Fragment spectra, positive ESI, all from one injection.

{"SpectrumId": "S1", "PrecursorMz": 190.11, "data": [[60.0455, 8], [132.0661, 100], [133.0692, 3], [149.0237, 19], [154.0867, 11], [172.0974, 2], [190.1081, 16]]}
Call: Small ions: 60.0455 C2H6NO+. Eluted at 434 s.

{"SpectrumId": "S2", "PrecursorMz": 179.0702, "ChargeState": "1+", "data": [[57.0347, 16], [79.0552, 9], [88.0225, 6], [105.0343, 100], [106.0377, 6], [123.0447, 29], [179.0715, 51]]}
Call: Small ions: 123.0447 C7H7O2+, 79.0552 C6H7+. Eluted at 439 s.

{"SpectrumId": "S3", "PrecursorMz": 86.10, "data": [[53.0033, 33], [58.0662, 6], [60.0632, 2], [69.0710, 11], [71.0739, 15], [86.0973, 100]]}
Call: Not annotated. Eluted at 440 s.

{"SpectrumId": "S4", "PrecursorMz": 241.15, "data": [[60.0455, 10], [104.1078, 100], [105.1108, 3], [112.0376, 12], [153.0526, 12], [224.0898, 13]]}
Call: Small ions: 60.0455 C2H6NO+. Eluted at 447 s.

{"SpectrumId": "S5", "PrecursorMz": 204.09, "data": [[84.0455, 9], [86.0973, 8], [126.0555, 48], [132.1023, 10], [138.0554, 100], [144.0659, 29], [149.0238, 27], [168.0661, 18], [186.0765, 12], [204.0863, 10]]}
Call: Small ions: 86.0973 C5H12N+, 84.0455 C4H6NO+. Eluted at 449 s.

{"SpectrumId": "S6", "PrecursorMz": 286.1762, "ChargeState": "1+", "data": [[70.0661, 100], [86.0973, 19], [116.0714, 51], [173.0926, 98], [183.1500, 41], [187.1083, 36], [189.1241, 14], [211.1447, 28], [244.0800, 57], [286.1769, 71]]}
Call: Small ions: 173.0926 C7H13N2O3+, 116.0714 C5H10NO2+, 86.0973 C5H12N+, 70.0661 C4H8N+. Eluted at 449 s.

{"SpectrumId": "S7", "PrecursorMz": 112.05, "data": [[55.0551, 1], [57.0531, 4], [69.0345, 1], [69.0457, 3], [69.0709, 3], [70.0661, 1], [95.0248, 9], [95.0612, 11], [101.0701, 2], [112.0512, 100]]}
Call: Small ions: 95.0248 C4H3N2O+, 69.0457 C3H5N2+, 69.0345 C4H5O+. Eluted at 452 s.

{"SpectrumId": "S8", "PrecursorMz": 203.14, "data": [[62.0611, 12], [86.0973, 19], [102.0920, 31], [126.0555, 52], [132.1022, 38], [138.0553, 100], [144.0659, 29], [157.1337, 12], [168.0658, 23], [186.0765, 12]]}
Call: Small ions: 144.0659 C6H10NO3+, 102.0920 C5H12NO+, 86.0973 C5H12N+, 62.0611 C2H8NO+. Eluted at 452 s.

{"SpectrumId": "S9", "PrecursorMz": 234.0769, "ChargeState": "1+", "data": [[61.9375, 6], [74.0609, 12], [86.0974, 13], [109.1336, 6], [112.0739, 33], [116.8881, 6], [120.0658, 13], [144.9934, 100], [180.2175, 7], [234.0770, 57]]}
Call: Unassigned. Eluted at 453 s.

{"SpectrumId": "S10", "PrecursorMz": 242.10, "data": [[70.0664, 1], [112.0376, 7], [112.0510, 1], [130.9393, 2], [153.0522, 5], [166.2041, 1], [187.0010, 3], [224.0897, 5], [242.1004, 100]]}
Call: Small ions: 112.0510 C4H6N3O+. Eluted at 455 s.

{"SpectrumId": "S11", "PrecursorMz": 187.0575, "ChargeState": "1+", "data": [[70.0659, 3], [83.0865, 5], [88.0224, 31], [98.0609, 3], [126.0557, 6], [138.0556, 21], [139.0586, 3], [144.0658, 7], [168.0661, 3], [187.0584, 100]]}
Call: Unknown. Eluted at 456 s.

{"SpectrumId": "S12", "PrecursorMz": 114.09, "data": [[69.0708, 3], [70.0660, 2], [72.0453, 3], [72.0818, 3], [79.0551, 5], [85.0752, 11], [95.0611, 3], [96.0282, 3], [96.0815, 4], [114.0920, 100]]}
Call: Small ions: 72.0818 C4H10N+, 70.0660 C4H8N+. Eluted at 458 s.

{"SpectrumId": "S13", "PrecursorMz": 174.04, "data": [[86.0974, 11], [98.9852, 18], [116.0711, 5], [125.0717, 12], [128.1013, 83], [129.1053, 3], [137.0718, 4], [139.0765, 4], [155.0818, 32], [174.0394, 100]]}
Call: No confident match or formula. Eluted at 460 s.

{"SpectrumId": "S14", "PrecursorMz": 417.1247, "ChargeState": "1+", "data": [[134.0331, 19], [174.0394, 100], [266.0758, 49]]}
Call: Unknown. Eluted at 461 s.

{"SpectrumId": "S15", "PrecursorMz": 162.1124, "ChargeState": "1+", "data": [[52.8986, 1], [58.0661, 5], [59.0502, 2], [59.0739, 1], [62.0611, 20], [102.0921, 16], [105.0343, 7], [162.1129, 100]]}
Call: Small ions: 102.0921 C5H12NO+, 62.0611 C2H8NO+, 59.0502 C3H7O+, 58.0661 C3H8N+. Eluted at 462 s.

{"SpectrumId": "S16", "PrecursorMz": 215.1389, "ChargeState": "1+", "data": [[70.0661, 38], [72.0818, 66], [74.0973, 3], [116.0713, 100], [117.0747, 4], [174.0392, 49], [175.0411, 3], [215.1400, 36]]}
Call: Small ions: 116.0713 C5H10NO2+, 72.0818 C4H10N+, 70.0661 C4H8N+. Eluted at 468 s.

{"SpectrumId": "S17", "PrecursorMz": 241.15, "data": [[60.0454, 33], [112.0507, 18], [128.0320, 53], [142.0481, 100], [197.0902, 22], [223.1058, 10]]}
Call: Small ions: 60.0454 C2H6NO+. Eluted at 471 s.

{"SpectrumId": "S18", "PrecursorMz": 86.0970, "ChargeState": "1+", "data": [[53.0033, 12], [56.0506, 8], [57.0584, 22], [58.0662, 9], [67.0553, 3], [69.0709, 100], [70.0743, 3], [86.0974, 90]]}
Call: Small ions: 69.0709 C5H9+, 58.0662 C3H8N+. Eluted at 471 s.

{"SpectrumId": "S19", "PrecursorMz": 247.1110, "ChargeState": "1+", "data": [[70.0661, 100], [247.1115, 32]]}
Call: Small ions: 70.0661 C4H8N+. Eluted at 471 s.

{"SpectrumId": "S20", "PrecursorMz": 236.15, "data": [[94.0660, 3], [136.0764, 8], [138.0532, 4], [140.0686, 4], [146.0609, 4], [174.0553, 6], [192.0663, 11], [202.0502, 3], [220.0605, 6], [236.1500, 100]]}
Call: No annotation. Eluted at 476 s.

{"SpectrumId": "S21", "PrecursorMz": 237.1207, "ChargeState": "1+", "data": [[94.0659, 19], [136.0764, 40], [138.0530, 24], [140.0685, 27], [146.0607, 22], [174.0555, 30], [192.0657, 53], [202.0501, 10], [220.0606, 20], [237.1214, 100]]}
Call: Small ions: 94.0659 C6H8N+. Eluted at 477 s.

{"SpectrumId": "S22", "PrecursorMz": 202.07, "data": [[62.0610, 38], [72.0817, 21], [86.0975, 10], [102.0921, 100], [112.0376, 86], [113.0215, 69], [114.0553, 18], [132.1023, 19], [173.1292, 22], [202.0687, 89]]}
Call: Small ions: 114.0553 C5H8NO2+, 102.0921 C5H12NO+, 72.0817 C4H10N+, 62.0610 C2H8NO+. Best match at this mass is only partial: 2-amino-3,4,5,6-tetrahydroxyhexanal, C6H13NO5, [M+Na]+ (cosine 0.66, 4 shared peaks). Eluted at 477 s.

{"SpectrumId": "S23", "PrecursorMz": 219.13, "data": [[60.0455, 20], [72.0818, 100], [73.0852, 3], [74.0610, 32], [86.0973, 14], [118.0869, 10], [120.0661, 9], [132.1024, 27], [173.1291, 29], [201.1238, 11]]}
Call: Small ions: 86.0973 C5H12N+, 74.0610 C3H8NO+, 72.0818 C4H10N+, 60.0455 C2H6NO+. Eluted at 478 s.

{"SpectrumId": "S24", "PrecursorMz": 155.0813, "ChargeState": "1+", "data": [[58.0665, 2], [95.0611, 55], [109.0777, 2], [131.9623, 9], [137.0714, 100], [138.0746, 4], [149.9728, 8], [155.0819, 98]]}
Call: Small ions: 95.0611 C5H7N2+. Eluted at 479 s.

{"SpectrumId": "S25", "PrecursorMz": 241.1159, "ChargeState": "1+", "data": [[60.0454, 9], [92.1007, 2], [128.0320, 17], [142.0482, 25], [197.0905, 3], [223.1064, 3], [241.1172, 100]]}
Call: Small ions: 60.0454 C2H6NO+. Eluted at 480 s.

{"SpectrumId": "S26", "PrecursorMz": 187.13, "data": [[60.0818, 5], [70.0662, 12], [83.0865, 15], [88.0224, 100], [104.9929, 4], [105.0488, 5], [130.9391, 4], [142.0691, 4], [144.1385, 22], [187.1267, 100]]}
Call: Unknown. Eluted at 481 s.

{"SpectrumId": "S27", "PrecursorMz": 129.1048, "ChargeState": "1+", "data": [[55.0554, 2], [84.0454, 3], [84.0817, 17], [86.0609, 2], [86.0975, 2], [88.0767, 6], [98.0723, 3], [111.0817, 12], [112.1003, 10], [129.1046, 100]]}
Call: Small ions: 88.0767 C4H10NO+, 86.0975 C5H12N+, 86.0609 C4H8NO+, 84.0817 C5H10N+, 84.0454 C4H6NO+. Eluted at 485 s.

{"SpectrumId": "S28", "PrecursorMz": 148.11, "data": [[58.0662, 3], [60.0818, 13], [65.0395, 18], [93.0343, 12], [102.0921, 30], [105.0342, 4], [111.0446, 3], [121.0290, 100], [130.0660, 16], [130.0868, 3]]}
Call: Small ions: 102.0921 C5H12NO+, 60.0818 C3H10N+. Eluted at 485 s.

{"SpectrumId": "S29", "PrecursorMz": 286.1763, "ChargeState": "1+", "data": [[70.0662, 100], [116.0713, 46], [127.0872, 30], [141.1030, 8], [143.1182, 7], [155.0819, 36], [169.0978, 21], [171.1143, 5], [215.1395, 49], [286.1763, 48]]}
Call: Small ions: 141.1030 C7H13N2O+, 127.0872 C6H11N2O+, 116.0713 C5H10NO2+, 70.0662 C4H8N+. Eluted at 487 s.

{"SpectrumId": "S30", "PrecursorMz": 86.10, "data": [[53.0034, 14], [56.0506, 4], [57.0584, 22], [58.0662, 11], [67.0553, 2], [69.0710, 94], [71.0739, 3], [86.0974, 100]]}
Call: No annotation. Eluted at 492 s.

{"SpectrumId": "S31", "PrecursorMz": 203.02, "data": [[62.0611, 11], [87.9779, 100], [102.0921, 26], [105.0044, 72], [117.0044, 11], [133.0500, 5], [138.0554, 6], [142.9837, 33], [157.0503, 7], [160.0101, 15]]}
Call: Not annotated. Eluted at 493 s.

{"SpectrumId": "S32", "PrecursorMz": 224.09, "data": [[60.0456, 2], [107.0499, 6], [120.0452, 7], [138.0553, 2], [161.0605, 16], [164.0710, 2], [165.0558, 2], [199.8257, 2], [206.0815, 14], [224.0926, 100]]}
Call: No annotation. Eluted at 495 s.

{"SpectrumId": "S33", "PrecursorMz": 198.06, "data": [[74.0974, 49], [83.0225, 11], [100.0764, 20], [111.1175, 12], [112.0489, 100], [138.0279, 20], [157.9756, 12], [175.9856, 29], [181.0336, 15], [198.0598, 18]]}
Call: Small ions: 100.0764 C5H10NO+. Eluted at 495 s.

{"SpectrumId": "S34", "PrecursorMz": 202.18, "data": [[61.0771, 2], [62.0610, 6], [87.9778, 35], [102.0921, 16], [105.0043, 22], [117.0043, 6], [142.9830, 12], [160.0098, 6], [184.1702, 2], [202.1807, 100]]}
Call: Small ions: 102.0921 C5H12NO+, 62.0610 C2H8NO+. Eluted at 496 s.

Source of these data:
MS platform: Q Exactive
Preparation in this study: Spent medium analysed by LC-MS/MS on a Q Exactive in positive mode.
Treatment: no bacteria (control)
Material: spent medium
Run type: medium control
Method: Q Exactive, positive mode, LC-MS/MS
Project: Avena isolates exudates uptake
Keywords: Avena, isolates, exudates, uptake
Accession: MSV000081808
